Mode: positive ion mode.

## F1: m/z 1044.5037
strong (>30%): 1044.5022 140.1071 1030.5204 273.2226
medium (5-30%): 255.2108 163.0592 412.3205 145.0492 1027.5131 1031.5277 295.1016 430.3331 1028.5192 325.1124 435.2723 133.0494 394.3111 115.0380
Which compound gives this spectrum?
Small ions: 140.1071 C8H14NO+. Observed at 268 s.

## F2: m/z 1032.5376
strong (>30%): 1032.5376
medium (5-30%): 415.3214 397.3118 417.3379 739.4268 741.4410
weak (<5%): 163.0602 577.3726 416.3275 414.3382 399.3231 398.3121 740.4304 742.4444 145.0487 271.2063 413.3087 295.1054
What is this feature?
Tentatively Dehydrotomatine, CC1CCC2(NC1)OC1CC3C4CC=C5CC(OC6OC(CO)C(OC7OC(CO)C(O)C(OC8OCC(O)C(O)C8O)C7OC7OC(CO)C(O)C(O)C7O)C(O)C6O)CCC5(C)C4CCC3(C)C1C2C or a related isomer (C50H81NO21, [M+H]+). Estimated probability 0.58. Observed at 269 s.
Peak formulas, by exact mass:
741.4410 = C39H65O13+
739.4268 = C39H63O13+
577.3726 = C33H53O8+
417.3379 = C30H43N+•
415.3214 = C27H43O3+
413.3087 = C30H39N+•
295.1054 = C14H17NO6+•
271.2063 = C19H27O+
163.0602 = C6H11O5+
145.0487 = C6H9O4+

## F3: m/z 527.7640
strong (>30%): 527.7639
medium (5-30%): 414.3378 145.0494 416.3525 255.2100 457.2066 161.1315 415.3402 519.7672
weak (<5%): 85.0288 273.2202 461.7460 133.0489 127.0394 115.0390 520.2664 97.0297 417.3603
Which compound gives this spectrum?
Small ions: 127.0394 C6H7O3+, 115.0390 C5H7O3+, 85.0288 C4H5O2+. Observed at 269 s.

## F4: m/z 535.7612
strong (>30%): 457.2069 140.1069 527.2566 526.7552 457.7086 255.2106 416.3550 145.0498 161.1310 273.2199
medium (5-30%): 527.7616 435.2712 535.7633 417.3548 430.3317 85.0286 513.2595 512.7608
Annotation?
Small ions: 140.1069 C8H14NO+, 85.0286 C4H5O2+. Observed at 270 s.

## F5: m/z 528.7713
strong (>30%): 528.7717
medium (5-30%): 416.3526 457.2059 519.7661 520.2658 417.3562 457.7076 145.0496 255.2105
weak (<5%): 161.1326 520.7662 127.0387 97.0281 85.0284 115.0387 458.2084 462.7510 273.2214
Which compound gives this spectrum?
Small ions: 161.1326 C12H17+, 145.0496 C6H9O4+, 127.0387 C6H7O3+, 115.0387 C5H7O3+, 97.0281 C5H5O2+, 85.0284 C4H5O2+. Observed at 272 s.

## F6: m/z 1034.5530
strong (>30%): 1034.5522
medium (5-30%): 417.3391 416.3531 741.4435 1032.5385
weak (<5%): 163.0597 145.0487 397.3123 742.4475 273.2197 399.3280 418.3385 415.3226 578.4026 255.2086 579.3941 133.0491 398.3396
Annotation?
Ion C50H84NO21+, likely [M+H]+ of C50H83NO21; structure open. Likely class: Steroids and steroid derivatives. A better scan would help confirm this. Estimated probability 0.88. Observed at 274 s.
Peak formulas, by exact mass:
1034.5522 = C50H84NO21+ (precursor)
742.4475 = C39H66O13+•
741.4435 = C39H65O13+
417.3391 = C30H43N+•
416.3531 = C27H46NO2+
415.3226 = C30H41N+•
163.0597 = C6H11O5+
145.0487 = C6H9O4+
133.0491 = C5H9O4+
Possible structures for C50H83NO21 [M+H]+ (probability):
Tomatine, CC1CCC2(NC1)OC1CC3C4CCC5CC(OC6OC(CO)C(OC7OC(CO)C(O)C(OC8OCC(O)C(O)C8O)C7OC7OC(CO)C(O)C(O)C7O)C(O)C6O)CCC5(C)C4CCC3(C)C1C2C: 0.30
CC1CCC2(NC1)OC1CC3C4CCC5CC(OC6OC(CO)C(OC7OC(CO)C(OC8OCC(O)C(O)C8O)C(O)C7OC7OC(CO)C(O)C(O)C7O)C(O)C6O)CCC5(C)C4CCC3(C)C1C2C: 0.07
CC1CCC2(NC1)OC1CC3C4CCC5CC(OC6OC(CO)C(OC7OC(CO)C(O)C(O)C7OC7OC(CO)C(O)C(O)C7O)C(OC7OCC(O)C(O)C7O)C6O)CCC5(C)C4CCC3(C)C1C2C: 0.06
CC1CCC2(NC1)OC1CC3C4CCC5CC(OC6OC(CO)C(OC7OC(CO)C(O)C(OC8OCC(O)C(O)C8O)C7O)C(O)C6OC6OC(CO)C(O)C(O)C6O)CCC5(C)C4CCC3(C)C1C2C: 0.06
CC1CCC2(NC1)OC1CC3C4CCC5CC(OC6OC(CO)C(OC7OC(CO)C(O)C(OC8OCC(O)C(O)C8OC8OC(CO)C(O)C(O)C8O)C7O)C(O)C6O)CCC5(C)C4CCC3(C)C1C2C: 0.03
other: 0.48

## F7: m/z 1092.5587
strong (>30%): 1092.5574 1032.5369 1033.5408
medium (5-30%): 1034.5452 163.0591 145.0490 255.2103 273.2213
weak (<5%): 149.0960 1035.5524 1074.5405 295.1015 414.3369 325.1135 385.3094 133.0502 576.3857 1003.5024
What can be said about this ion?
Best ion formula, uncertain: C52H86NO23+. Estimated probability 0.53. Observed at 274 s.
Peak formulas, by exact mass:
1092.5574 = C52H86NO23+ (precursor)
1033.5408 = C50H83NO21+•
1032.5369 = C50H82NO21+ (C2H4O2 lost)
273.2213 = C19H29O+
255.2103 = C19H27+
163.0591 = C6H11O5+
149.0960 = C10H13O+
145.0490 = C6H9O4+
Possible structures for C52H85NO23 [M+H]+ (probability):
CC(=O)OC1CC(C)CNC12OC1CC3C4CCC5CC(OC6OC(CO)C(OC7OC(CO)C(O)C(OC8OCC(O)C(O)C8O)C7OC7OC(CO)C(O)C(O)C7O)C(O)C6O)CCC5(C)C4CCC3(C)C1C2C: 0.40
other: 0.60

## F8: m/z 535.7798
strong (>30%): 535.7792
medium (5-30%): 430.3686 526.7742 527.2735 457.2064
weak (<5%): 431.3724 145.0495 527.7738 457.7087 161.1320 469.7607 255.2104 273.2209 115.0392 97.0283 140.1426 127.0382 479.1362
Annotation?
Small ions: 161.1320 C12H17+, 145.0495 C6H9O4+, 140.1426 C9H18N+, 115.0392 C5H7O3+, 97.0283 C5H5O2+. Observed at 284 s.

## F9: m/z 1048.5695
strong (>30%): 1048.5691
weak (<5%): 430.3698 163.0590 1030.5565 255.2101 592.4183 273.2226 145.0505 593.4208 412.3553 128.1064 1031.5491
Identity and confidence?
Ion C51H86NO21+, likely [M+H]+ of C51H85NO21; structure open. Likely class: Steroids and steroid derivatives. Estimated probability 0.78. Observed at 284 s.
Peak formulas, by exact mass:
1048.5691 = C51H86NO21+ (precursor)
1030.5565 = C51H84NO20+ (H2O lost)
593.4208 = C38H57O5+
592.4183 = C34H58NO7+
412.3553 = C28H46NO+
255.2101 = C19H27+
163.0590 = C6H11O5+
128.1064 = C7H14NO+
Possible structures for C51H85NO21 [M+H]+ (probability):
CC1CCC2(OC3CC4C5CCC6CC(OC7OC(CO)C(OC8OC(CO)C(O)C(OC9OCC(O)C(O)C9O)C8OC8OC(CO)C(O)C(O)C8O)C(O)C7O)CCC6(C)C5CCC4(C)C3C2C)N(C)C1 (in silico): 0.13
other: 0.87

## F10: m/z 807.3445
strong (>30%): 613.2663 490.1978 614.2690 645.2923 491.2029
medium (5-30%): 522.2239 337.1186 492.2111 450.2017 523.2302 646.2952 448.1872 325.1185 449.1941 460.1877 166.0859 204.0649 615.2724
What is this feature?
Tentatively C=CC1=C(C)C(Cc2[nH]c(C3c4[nH]c(Cc5[nH]c(C=O)c(C)c5CCOC5OC(CO)C(O)C(O)C5O)c(C)c4C(=O)C3C(=O)OC)c(CCC(=O)O)c2C)NC1=O or a related isomer (C41H50N4O13, [M+H]+). Likely class: Tetrapyrroles and derivatives. Estimated probability 0.50. Observed at 285 s.
Peak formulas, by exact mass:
645.2923 = C35H41N4O8+
522.2239 = C28H32N3O7+
492.2111 = C27H30N3O6+
491.2029 = C24H31N2O9+
490.1978 = C27H28N3O6+
450.2017 = C25H28N3O5+
448.1872 = C25H26N3O5+
325.1185 = C18H17N2O4+
204.0649 = C11H10NO3+
166.0859 = C9H12NO2+
Possible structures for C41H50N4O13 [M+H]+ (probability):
C=CC1=C(C)C(Cc2[nH]c(C3c4[nH]c(Cc5[nH]c(C=O)c(C)c5CCOC5OC(CO)C(O)C(O)C5O)c(C)c4C(=O)C3C(=O)OC)c(CCC(=O)O)c2C)NC1=O: 0.50
other: 0.50

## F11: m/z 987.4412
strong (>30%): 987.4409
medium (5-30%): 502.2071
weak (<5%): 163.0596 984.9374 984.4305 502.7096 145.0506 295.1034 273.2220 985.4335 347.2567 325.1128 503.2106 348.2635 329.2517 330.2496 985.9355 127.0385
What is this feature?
Composition C45H72NaO22+; not identified further. This ion alone may not settle the call. Observed at 298 s.

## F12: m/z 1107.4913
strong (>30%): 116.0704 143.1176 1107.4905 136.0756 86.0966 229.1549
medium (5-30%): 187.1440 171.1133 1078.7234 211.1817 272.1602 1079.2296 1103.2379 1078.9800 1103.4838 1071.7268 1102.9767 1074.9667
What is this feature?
Small ions: 143.1176 C7H15N2O+, 136.0756 C8H10NO+, 116.0704 C5H10NO2+, 86.0966 C5H12N+. Possible markers: 136.0756 (tyrosine immonium), 86.0966 (leucine or isoleucine immonium). Observed at 318 s.

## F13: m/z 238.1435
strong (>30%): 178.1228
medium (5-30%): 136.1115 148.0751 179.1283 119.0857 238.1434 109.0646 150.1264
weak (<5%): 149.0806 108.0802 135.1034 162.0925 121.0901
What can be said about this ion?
Ion C13H20NO3+, likely [M+H]+ of C13H19NO3; structure open. Estimated probability 0.85. Observed at 327 s.
Peak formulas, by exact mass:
238.1434 = C13H20NO3+ (precursor)
178.1228 = C11H16NO+ (C2H4O2 lost)
148.0751 = C9H10NO+ (C4H10O2 lost)
136.1115 = C9H14N+
119.0857 = C9H11+
109.0646 = C7H9O+

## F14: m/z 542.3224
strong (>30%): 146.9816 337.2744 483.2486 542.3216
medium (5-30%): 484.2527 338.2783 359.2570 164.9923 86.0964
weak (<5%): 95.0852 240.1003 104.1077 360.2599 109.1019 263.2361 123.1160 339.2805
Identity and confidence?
Ion C26H50NNaO7P+, likely [M+Na]+ of C26H50NO7P; structure open. Estimated probability 1.00. Observed at 402 s.
Peak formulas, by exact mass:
542.3216 = C26H50NNaO7P+ (precursor)
483.2486 = C23H41NaO7P+ (C3H9N lost)
359.2570 = C23H35O3+
337.2744 = C21H37O3+
164.9923 = C2H7NaO5P+
146.9816 = C2H5NaO4P+
95.0852 = C7H11+
86.0964 = C5H12N+

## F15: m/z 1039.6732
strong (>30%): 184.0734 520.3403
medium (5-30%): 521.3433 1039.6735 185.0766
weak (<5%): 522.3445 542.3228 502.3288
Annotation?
Best ion formula, uncertain: C52H101N2O14P2+. Likely class: Glycerophospholipids. Estimated probability 0.78. Observed at 402 s.
Peak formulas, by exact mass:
1039.6735 = C52H101N2O14P2+ (precursor)
184.0734 = C5H15NO4P+

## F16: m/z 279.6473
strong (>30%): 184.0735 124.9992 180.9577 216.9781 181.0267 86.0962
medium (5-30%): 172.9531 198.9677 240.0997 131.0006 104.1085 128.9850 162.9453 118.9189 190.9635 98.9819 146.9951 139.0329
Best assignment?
Likely inorganic or metal-containing ion. A better scan would help confirm this. Estimated probability 0.73. Observed at 403 s.

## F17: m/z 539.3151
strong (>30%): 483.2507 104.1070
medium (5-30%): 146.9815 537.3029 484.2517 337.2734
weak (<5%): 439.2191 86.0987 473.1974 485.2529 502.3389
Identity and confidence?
Mass differences fit C4H8 to 483.2507. Small ions: 104.1070 C5H14NO+. Possible markers: 104.1070 (choline). Observed at 409 s.

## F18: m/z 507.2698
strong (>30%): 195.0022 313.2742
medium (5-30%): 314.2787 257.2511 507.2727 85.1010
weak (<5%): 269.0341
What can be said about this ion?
Probably LPG 16:0, C22H45O9P, as [M+Na]+. Estimated probability 0.87. Observed at 416 s.
Peak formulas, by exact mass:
507.2727 = C22H45NaO9P+ (precursor)
313.2742 = C19H37O3+
195.0022 = C3H9NaO6P+
85.1010 = C6H13+

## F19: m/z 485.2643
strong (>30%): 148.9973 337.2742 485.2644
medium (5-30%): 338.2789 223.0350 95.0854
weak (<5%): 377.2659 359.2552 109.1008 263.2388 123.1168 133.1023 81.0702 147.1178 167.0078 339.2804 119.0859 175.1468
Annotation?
Tentatively CCCCCC=CCC=CCCCCCCCC(=O)OCC(O)COP(=O)(O)OCC or a related isomer (C23H43O7P, [M+Na]+). Estimated probability 0.52. Observed at 443 s.
Peak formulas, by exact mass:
485.2644 = C23H43NaO7P+ (precursor)
377.2659 = C21H38NaO4+
359.2552 = C21H36NaO3+
337.2742 = C21H37O3+
223.0350 = C5H13NaO6P+
148.9973 = C2H7NaO4P+
109.1008 = C8H13+
95.0854 = C7H11+
Possible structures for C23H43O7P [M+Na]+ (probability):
CCCCCC=CCC=CCCCCCCCC(=O)OCC(O)COP(=O)(O)OCC: 0.35
CCCCCC=CCC=CCCCCCCCC(=O)OCC(O)COP(=O)(OC)OC (in silico): 0.07
other: 0.58

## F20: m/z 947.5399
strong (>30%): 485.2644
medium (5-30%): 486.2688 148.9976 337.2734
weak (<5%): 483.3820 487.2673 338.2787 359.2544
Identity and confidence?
Best ion formula, uncertain: C46H86NaO14P2+. Estimated probability 0.85. Observed at 445 s.
Peak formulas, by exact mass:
337.2734 = C21H37O3+
148.9976 = C2H7NaO4P+

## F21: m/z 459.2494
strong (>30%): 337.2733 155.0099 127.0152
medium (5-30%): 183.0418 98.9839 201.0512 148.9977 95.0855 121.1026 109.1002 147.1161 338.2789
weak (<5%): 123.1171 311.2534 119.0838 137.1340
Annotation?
Composition C21H41NaO7P+; not identified further. A better scan would help confirm this. Estimated probability 0.93. Observed at 450 s.
Peak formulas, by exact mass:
148.9977 = C2H7NaO4P+
147.1161 = C11H15+
123.1171 = C9H15+
109.1002 = C8H13+
95.0855 = C7H11+

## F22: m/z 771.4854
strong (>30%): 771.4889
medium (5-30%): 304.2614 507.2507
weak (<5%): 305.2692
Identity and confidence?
Best ion formula, uncertain: C39H72NaO13+. This ion alone may not settle the call. Estimated probability 0.65. Observed at 451 s.
Peak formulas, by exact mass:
771.4889 = C39H72NaO13+ (precursor)
305.2692 = C17H37O4+

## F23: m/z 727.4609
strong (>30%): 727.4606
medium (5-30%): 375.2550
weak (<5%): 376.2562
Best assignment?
Composition C37H68NaO12+; not identified further. This ion alone may not settle the call. Observed at 457 s.

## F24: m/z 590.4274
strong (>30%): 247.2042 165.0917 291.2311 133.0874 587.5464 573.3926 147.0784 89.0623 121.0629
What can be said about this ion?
Composition C31H60NO9+; not identified further. A better scan would help confirm this. Observed at 458 s.

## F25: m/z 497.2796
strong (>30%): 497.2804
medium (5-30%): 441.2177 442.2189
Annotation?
Tentatively bis(2,4-ditert-butylphenyl) hydrogen phosphate, CC(C)(C)c1ccc(OP(=O)(O)Oc2ccc(C(C)(C)C)cc2C(C)(C)C)c(C(C)(C)C)c1 (C28H43O4P, [M+Na]+). This ion alone may not settle the call. Estimated probability 0.53. Observed at 490 s.
Peak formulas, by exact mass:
497.2804 = C28H43NaO4P+ (precursor)
441.2177 = C24H35NaO4P+ (C4H8 lost)

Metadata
Source given for the study: food metagenome
Mass spectrometer: maXis
This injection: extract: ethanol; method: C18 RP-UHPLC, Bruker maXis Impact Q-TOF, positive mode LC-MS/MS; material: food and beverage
Study: Global Foodomics dataset 3500
Keywords: food
MassIVE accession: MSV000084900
